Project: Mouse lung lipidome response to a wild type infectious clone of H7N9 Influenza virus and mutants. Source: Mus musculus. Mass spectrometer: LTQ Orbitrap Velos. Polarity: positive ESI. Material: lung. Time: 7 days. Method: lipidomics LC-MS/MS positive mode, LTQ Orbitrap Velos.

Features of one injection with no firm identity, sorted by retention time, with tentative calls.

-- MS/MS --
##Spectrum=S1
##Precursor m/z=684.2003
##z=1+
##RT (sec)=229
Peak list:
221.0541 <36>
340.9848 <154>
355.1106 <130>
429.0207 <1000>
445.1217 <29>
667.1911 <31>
Reads as siloxane background ion. A better scan would help confirm this.

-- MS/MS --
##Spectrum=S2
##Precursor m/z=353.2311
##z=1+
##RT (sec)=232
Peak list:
181.0552 <58>
189.1324 <32>
207.1341 <102>
221.1435 <20>
299.1985 <58> "C20H27O2+ (loss of 3 H2O)"
317.1940 <733>
335.2194 <1000> "C20H31O4+ (loss of H2O)"
Tentative composition C20H33O5+.
Ranked candidates for C20H32O5 [M+H]+: Prostaglandin H2, CCCCCC(O)C=CC1C2CC(OO2)C1CC=CCCCC(=O)O, p=0.29 | other, p=0.71

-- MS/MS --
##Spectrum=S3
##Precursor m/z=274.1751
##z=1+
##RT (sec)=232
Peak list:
116.0703 <181> "C5H10NO2+"
128.0702 <500> "C6H10NO2+"
130.0858 <132> "C6H12NO2+"
147.1122 <24>
173.1277 <1000> "C8H17N2O2+"
185.1277 <91> "C9H17N2O2+ (loss of C3H7NO2)"
199.1433 <33>
201.0160 <47>
203.0316 <316>
214.0838 <27>
242.1488 <61> "C11H20N3O3+ (loss of CH4O)"
274.1750 <843> "C12H24N3O4+ (precursor)"
Tentative composition C12H24N3O4+.

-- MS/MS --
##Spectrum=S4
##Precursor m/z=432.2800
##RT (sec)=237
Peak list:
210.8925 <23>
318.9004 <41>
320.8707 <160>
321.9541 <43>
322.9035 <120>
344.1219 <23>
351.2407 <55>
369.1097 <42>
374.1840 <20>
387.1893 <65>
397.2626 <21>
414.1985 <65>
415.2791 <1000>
Tentative composition C18H42NO10+. A better scan would help confirm this.

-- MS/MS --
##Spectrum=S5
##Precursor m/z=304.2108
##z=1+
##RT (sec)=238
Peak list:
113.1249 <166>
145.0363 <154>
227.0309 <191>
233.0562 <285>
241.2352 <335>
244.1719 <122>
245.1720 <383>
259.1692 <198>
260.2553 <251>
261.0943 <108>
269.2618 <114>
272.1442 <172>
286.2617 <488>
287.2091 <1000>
Composition C15H30NO5+; not identified further. A better scan would help confirm this. Some main peaks are unassigned, so the spectrum may be mixed.

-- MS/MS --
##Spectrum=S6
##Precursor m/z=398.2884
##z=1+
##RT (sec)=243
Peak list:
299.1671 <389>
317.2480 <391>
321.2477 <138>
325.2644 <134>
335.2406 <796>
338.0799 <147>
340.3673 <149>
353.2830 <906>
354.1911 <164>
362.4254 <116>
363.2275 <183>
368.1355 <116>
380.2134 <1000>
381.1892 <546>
Tentative composition C22H40NO5+. A better scan would help confirm this. Some main peaks are unassigned, so the spectrum may be mixed.

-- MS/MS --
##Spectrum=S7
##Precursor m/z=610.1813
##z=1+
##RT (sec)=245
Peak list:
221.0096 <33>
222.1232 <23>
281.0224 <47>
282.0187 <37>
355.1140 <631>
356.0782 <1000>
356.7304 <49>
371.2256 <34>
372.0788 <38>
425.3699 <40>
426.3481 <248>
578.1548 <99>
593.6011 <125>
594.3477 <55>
Reads as siloxane background ion. A better scan would help confirm this.

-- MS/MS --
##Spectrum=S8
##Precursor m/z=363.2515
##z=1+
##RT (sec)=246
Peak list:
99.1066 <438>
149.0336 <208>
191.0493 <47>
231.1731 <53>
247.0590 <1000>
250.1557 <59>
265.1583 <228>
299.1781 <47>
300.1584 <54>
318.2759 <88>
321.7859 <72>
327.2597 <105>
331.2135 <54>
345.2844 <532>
Tentative composition C22H35O4+. A better scan would help confirm this. Some main peaks are unassigned, so the spectrum may be mixed.

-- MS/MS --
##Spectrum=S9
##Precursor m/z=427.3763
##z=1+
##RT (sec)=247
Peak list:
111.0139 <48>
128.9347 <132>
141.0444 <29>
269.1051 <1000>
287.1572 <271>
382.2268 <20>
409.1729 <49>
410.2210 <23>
Tentative composition C26H51O4+. Some main peaks are unassigned, so the spectrum may be mixed.

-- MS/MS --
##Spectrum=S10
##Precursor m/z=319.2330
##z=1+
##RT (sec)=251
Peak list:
116.0702 <221> "C5H10NO2+"
187.1432 <1000> "C9H19N2O2+"
319.2326 <171> "C14H31N4O4+ (precursor)"
Ion C14H31N4O4+, likely [M+H]+ of C14H30N4O4; structure open.
Ranked candidates for C14H30N4O4 [M+H]+: COC(=O)NCCCNCCCCNCCCNC(=O)OC (in silico), p=0.20 | other, p=0.80

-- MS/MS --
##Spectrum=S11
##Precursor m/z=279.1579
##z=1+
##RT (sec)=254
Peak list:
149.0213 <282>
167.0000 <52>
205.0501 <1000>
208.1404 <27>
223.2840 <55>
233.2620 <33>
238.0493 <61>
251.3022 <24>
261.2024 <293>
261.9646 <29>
Composition C16H23O4+; not identified further. A better scan would help confirm this. Some main peaks are unassigned, so the spectrum may be mixed.

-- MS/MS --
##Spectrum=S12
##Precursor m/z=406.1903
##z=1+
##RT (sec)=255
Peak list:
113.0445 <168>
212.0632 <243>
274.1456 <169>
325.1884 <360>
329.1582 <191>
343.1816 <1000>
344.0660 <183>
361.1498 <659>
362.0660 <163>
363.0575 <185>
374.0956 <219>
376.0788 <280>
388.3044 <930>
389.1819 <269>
Tentative composition C24H25FN3O2+.

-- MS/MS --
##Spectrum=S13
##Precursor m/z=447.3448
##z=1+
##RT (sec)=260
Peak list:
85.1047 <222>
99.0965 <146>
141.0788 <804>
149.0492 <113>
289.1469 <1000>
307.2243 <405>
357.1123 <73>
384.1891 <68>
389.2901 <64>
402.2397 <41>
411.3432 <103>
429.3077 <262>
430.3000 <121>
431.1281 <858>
Tentative composition C28H47O4+. Some main peaks are unassigned, so the spectrum may be mixed.

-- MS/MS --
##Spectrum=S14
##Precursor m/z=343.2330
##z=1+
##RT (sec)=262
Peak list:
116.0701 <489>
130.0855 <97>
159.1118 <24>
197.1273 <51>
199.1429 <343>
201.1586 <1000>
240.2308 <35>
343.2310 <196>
Small ions: 116.0701 C5H10NO2+. Candidate ion formulas, none certain: C16H31N4O4+ (score 0.13, explains 97%).

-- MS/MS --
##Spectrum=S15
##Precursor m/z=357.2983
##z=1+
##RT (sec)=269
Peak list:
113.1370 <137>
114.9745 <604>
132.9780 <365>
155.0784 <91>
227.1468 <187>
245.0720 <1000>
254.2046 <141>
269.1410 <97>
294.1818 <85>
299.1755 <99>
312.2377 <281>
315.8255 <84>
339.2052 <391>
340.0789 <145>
Tentative composition C21H41O4+. A better scan would help confirm this. Some main peaks are unassigned, so the spectrum may be mixed.
